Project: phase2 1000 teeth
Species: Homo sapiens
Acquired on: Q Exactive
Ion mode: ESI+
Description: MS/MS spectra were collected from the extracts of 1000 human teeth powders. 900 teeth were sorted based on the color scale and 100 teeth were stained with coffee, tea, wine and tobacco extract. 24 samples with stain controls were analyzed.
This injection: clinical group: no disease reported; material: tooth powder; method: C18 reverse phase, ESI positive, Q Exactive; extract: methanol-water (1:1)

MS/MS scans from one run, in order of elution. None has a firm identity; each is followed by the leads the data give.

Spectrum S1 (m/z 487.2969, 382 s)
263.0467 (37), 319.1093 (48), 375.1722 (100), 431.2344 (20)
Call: [M+H]+ of C29H43O4P; best candidate, uncertain: CC(C)(C)c1cc2c(c(C(C)(C)C)c1)OP(=O)(O)Oc1c(cc(C(C)(C)C)cc1C(C)(C)C)C2. Class: Organic phosphoric acids and derivatives. (p = 0.54).
Candidates for C29H43O4P [M+H]+, with the chance of each: 0.54 CC(C)(C)c1cc2c(c(C(C)(C)C)c1)OP(=O)(O)Oc1c(cc(C(C)(C)C)cc1C(C)(C)C)C2; 0.04 CC(C)(C)c1ccc2c(C(C)(C)C)c1Cc1c(C(C)(C)C)ccc(c1C(C)(C)C)OP(=O)(O)O2; 0.04 COP1(=O)Oc2c(cc(C(C)(C)C)cc2C(C)(C)C)-c2cc(C(C)(C)C)cc(C(C)(C)C)c2O1; 0.04 CC(C)(C)c1cc2c(c(C(C)(C)C)c1)Cc1c(cc(C(C)(C)C)cc1C(C)(C)C)OP(=O)(O)O2; 0.34 not listed
Peak assignments: 263.0467 C13H12O4P+; 319.1093 C17H20O4P+; 375.1722 C21H28O4P+; 431.2344 C25H36O4P+ loss of C4H8

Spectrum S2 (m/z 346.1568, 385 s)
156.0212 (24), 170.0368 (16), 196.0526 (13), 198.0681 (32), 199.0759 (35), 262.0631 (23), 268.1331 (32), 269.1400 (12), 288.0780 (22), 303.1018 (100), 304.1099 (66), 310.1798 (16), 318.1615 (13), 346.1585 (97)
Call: Likely formula C20H24ClNO2 ([M+H]+, ion C20H25ClNO2+). (p = 0.89).
Peak assignments: 156.0212 C7H7ClNO+; 170.0368 C8H9ClNO+; 196.0526 C10H11ClNO+; 198.0681 C10H13ClNO+; 199.0759 C13H11O2+; 262.0631 C14H13ClNO2+ loss of C6H12; 268.1331 C17H18NO2+ loss of C3H7Cl; 288.0780 C16H15ClNO2+ loss of C4H10; 303.1018 C17H18ClNO2+•; 304.1099 C17H19ClNO2+ loss of C3H6; 310.1798 C20H24NO2+ loss of HCl; 318.1615 C19H25ClNO+ loss of CO; 346.1585 precursor

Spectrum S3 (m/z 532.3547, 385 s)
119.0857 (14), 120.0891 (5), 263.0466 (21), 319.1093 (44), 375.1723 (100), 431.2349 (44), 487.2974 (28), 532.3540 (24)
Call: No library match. Candidate ion formulas, none certain: C31H51NO4P+, score 0.83. Top candidate: [M+H]+ of C31H50NO4P. If C31H51NO4P+: assigned ions: 487.2974 C29H44O4P+, 431.2349 C25H36O4P+, 375.1723 C21H28O4P+, 319.1093 C17H20O4P+, 263.0466 C13H12O4P+, 119.0857 C9H11+. Neutral losses: C2H7N to 487.2974.

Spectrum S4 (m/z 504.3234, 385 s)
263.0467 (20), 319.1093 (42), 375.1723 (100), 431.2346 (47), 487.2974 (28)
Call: [M+NH4]+ of C29H43O4P; best candidate, uncertain: CC(C)(C)c1cc2c(c(C(C)(C)C)c1)OP(=O)(O)Oc1c(cc(C(C)(C)C)cc1C(C)(C)C)C2. (p = 0.63).
Candidates for C29H43O4P [M+NH4]+, with the chance of each: 0.63 CC(C)(C)c1cc2c(c(C(C)(C)C)c1)OP(=O)(O)Oc1c(cc(C(C)(C)C)cc1C(C)(C)C)C2; 0.37 not listed
Peak assignments: 263.0467 C13H12O4P+; 319.1093 C17H20O4P+; 375.1723 C21H28O4P+; 431.2346 C25H36O4P+ loss of C4H11N; 487.2974 C29H44O4P+ loss of NH3

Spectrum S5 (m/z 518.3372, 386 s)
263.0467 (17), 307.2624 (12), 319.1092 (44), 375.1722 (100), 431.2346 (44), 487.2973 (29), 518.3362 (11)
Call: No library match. Candidate ion formulas, none certain: C32H44N3O3+, score 0.34; C30H49NO4P+, score 0.10.

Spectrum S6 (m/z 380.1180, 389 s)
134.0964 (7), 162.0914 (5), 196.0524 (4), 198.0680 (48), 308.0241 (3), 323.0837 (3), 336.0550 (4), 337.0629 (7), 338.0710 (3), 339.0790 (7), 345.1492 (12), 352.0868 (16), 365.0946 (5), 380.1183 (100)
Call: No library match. Candidate ion formulas, none certain: C20H24Cl2NO2+, score 0.73. Top candidate: [M+H]+ of C20H23Cl2NO2. If C20H24Cl2NO2+: assigned ions: 352.0868 C18H20Cl2NO2+, 338.0710 C17H18Cl2NO2+, 336.0550 C17H16Cl2NO2+, 308.0241 C15H12Cl2NO2+, 198.0680 C10H13ClNO+, 196.0524 C10H11ClNO+, 162.0914 C10H12NO+, 134.0964 C9H12N+. Neutral losses: C2H4 to 352.0868.

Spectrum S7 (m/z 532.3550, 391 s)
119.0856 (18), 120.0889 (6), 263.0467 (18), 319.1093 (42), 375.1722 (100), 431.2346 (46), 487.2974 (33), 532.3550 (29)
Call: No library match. Candidate ion formulas, none certain: C31H51NO4P+, score 0.62. Top candidate: [M+H]+ of C31H50NO4P. If C31H51NO4P+: fragments: 487.2974 C29H44O4P+, 431.2346 C25H36O4P+, 375.1722 C21H28O4P+, 319.1093 C17H20O4P+, 263.0467 C13H12O4P+, 119.0856 C9H11+. Neutral losses: C2H7N to 487.2974.

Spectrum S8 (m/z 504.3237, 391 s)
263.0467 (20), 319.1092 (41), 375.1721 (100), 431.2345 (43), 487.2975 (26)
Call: [M+NH4]+ of C29H43O4P; best candidate, uncertain: CC(C)(C)c1cc2c(c(C(C)(C)C)c1)OP(=O)(O)Oc1c(cc(C(C)(C)C)cc1C(C)(C)C)C2. (p = 0.63).
Candidates for C29H43O4P [M+NH4]+, with the chance of each: 0.63 CC(C)(C)c1cc2c(c(C(C)(C)C)c1)OP(=O)(O)Oc1c(cc(C(C)(C)C)cc1C(C)(C)C)C2; 0.37 not listed
Peak assignments: 263.0467 C13H12O4P+; 319.1092 C17H20O4P+; 375.1721 C21H28O4P+; 431.2345 C25H36O4P+ loss of C4H11N; 487.2975 C29H44O4P+ loss of NH3

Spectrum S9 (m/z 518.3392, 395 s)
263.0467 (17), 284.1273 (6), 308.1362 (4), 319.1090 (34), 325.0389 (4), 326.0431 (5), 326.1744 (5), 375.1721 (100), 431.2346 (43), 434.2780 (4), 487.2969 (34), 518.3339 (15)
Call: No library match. Candidate ion formulas, none certain: C30H49NO4P+, score 0.27. Neutral losses: CH5N to 487.2969.

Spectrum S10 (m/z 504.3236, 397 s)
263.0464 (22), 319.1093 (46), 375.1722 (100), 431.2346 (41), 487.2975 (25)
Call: [M+NH4]+ of C29H43O4P; best candidate, uncertain: CC(C)(C)c1cc2c(c(C(C)(C)C)c1)OP(=O)(O)Oc1c(cc(C(C)(C)C)cc1C(C)(C)C)C2. (p = 0.63).
Candidates for C29H43O4P [M+NH4]+, with the chance of each: 0.63 CC(C)(C)c1cc2c(c(C(C)(C)C)c1)OP(=O)(O)Oc1c(cc(C(C)(C)C)cc1C(C)(C)C)C2; 0.37 not listed
Peak assignments: 263.0464 C13H12O4P+; 319.1093 C17H20O4P+; 375.1722 C21H28O4P+; 431.2346 C25H36O4P+ loss of C4H11N; 487.2975 C29H44O4P+ loss of NH3

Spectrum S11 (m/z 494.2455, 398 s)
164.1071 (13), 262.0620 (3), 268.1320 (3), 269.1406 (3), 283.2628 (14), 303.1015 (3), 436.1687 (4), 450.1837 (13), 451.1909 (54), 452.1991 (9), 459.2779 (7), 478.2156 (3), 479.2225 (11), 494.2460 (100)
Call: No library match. Candidate ion formulas, none certain: C30H37ClNO3+, score 0.13. Neutral losses: C3H6 to 452.1991. By mass alone: 164.1071 C10H14NO+.

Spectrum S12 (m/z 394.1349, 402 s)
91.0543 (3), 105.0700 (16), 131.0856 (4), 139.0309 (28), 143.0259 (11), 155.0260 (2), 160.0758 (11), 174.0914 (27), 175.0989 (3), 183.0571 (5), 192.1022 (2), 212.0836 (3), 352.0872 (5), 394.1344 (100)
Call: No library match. Candidate ion formulas, none certain: C19H25ClN3O2S+, score 0.68. Top candidate: [M+H]+ of C19H24ClN3O2S. If C19H25ClN3O2S+: fragments: 352.0872 C16H19ClN3O2S+, 212.0836 C11H15ClNO+, 192.1022 C11H14NO2+, 183.0571 C10H12ClO+, 175.0989 C8H16ClN2+, 174.0914 C11H12NO+, 160.0758 C10H10NO+, 155.0260 C8H8ClO+, 143.0259 C7H8ClO+, 139.0309 C8H8Cl+, 131.0856 C10H11+, 105.0700 C8H9+, 91.0543 C7H7+.

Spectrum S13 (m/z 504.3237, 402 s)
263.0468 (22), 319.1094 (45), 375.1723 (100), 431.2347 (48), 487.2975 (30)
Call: [M+NH4]+ of C29H43O4P; best candidate, uncertain: CC(C)(C)c1cc2c(c(C(C)(C)C)c1)OP(=O)(O)Oc1c(cc(C(C)(C)C)cc1C(C)(C)C)C2. (p = 0.63).
Candidates for C29H43O4P [M+NH4]+, with the chance of each: 0.63 CC(C)(C)c1cc2c(c(C(C)(C)C)c1)OP(=O)(O)Oc1c(cc(C(C)(C)C)cc1C(C)(C)C)C2; 0.37 not listed
Peak assignments: 263.0468 C13H12O4P+; 319.1094 C17H20O4P+; 375.1723 C21H28O4P+; 431.2347 C25H36O4P+ loss of C4H11N; 487.2975 C29H44O4P+ loss of NH3

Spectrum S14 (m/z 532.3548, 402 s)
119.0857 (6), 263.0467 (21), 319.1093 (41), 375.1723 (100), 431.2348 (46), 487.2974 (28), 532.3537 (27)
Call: Tentative composition C31H48NO6+. What was isolated is the M+2 isotope of that ion.

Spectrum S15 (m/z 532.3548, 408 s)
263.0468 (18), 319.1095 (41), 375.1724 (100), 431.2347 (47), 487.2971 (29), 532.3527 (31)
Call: Tentative composition C31H48NO6+. What was isolated is the M+2 isotope of that ion.

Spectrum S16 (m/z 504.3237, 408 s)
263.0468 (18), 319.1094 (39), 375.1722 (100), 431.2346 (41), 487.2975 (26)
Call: [M+NH4]+ of C29H43O4P; best candidate, uncertain: CC(C)(C)c1cc2c(c(C(C)(C)C)c1)OP(=O)(O)Oc1c(cc(C(C)(C)C)cc1C(C)(C)C)C2. (p = 0.63).
Candidates for C29H43O4P [M+NH4]+, with the chance of each: 0.63 CC(C)(C)c1cc2c(c(C(C)(C)C)c1)OP(=O)(O)Oc1c(cc(C(C)(C)C)cc1C(C)(C)C)C2; 0.37 not listed
Peak assignments: 263.0468 C13H12O4P+; 319.1094 C17H20O4P+; 375.1722 C21H28O4P+; 431.2346 C25H36O4P+ loss of C4H11N; 487.2975 C29H44O4P+ loss of NH3

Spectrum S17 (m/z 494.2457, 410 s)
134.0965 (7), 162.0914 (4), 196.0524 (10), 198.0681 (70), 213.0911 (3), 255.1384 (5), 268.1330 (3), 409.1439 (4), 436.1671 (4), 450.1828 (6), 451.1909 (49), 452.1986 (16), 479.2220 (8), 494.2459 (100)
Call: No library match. Candidate ion formulas, none certain: C29H37NO4P+, score 0.16. Neutral losses: C3H6 to 452.1986. By mass alone: 134.0965 C9H12N+.

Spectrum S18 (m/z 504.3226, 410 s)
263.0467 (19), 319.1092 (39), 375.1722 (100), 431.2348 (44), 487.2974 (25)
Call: [M+NH4]+ of C29H43O4P; best candidate, uncertain: CC(C)(C)c1cc2c(c(C(C)(C)C)c1)OP(=O)(O)Oc1c(cc(C(C)(C)C)cc1C(C)(C)C)C2. (p = 0.63).
Candidates for C29H43O4P [M+NH4]+, with the chance of each: 0.63 CC(C)(C)c1cc2c(c(C(C)(C)C)c1)OP(=O)(O)Oc1c(cc(C(C)(C)C)cc1C(C)(C)C)C2; 0.37 not listed
Peak assignments: 263.0467 C13H12O4P+; 319.1092 C17H20O4P+; 375.1722 C21H28O4P+; 431.2348 C25H36O4P+ loss of C4H11N; 487.2974 C29H44O4P+ loss of NH3

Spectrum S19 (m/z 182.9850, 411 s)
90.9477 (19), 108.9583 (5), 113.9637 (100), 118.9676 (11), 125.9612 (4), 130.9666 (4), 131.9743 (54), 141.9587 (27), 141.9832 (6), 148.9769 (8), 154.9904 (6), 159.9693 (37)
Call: Likely inorganic or metal-containing ion. (p = 0.80)

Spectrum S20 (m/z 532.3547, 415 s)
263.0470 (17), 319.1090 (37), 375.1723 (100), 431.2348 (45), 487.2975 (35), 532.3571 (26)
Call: Tentative composition C31H48NO6+. What was isolated is the M+2 isotope of that ion.

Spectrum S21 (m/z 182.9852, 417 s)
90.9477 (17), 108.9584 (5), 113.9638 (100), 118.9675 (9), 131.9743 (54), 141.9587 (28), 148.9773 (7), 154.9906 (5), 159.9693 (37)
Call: Likely inorganic or metal-containing ion. (p = 0.80)

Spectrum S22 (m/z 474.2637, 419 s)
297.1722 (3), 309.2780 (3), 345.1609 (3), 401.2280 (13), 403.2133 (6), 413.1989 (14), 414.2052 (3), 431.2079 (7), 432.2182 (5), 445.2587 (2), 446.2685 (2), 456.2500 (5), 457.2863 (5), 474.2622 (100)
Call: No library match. No confident formula. Neutral losses: CO to 446.2685, C3H6 to 432.2182.

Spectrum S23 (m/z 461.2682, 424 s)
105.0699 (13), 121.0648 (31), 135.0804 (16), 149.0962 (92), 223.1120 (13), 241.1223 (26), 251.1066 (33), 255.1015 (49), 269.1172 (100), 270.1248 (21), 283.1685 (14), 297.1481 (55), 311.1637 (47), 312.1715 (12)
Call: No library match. Candidate ion formulas, none certain: C30H37O4+, score 0.85. If C30H37O4+: fragment formulas: 311.1637 C20H23O3+, 297.1481 C19H21O3+, 283.1685 C19H23O2+, 269.1172 C17H17O3+, 255.1015 C16H15O3+, 251.1066 C17H15O2+, 241.1223 C16H17O2+, 223.1120 C16H15O+, 149.0962 C10H13O+, 135.0804 C9H11O+, 121.0648 C8H9O+, 105.0699 C8H9+.

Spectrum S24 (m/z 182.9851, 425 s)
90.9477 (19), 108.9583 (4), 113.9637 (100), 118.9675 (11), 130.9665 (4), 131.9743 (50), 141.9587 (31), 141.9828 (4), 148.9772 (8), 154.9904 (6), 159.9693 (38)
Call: Likely inorganic or metal-containing ion. (p = 0.80)

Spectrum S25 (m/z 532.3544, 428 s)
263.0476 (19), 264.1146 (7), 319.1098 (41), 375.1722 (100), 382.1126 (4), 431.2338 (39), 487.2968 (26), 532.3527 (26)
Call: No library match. Candidate ion formulas, none certain: C31H51NO4P+, score 0.75. Top candidate: [M+H]+ of C31H50NO4P. If C31H51NO4P+: peaks explained: 487.2968 C29H44O4P+, 431.2338 C25H36O4P+, 375.1722 C21H28O4P+, 319.1098 C17H20O4P+, 263.0476 C13H12O4P+. Neutral losses: C2H7N to 487.2968.

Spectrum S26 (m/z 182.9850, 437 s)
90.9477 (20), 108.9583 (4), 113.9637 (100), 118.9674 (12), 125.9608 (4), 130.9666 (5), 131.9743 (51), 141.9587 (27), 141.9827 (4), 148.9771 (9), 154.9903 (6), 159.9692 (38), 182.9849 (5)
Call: Likely inorganic or metal-containing ion. (p = 0.80)

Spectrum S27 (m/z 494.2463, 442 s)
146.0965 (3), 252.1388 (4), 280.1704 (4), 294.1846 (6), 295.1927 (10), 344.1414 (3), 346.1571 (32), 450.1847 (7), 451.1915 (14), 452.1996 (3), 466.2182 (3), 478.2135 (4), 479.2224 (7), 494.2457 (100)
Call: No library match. Candidate ion formulas, none certain: C29H37NO4P+, score 0.62; C28H36N3O3S+, score 0.31. Top candidate: [M+H]+ of C29H36NO4P. If C29H37NO4P+: fragment formulas: 478.2135 C28H33NO4P+, 452.1996 C26H31NO4P+, 450.1847 C26H29NO4P+, 346.1571 C19H25NO3P+, 344.1414 C19H23NO3P+, 294.1846 C20H24NO+, 280.1704 C19H22NO+, 252.1388 C17H18NO+, 146.0965 C10H12N+.

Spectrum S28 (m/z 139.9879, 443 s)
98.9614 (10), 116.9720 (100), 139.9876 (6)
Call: Likely inorganic or metal-containing ion. A better scan would help confirm this. (p = 0.78)

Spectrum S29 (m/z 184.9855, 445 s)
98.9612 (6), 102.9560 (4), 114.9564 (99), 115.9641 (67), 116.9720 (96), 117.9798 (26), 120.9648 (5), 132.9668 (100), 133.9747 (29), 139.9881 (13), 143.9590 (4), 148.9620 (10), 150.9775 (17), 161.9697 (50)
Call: Likely inorganic or metal-containing ion. (p = 0.80)
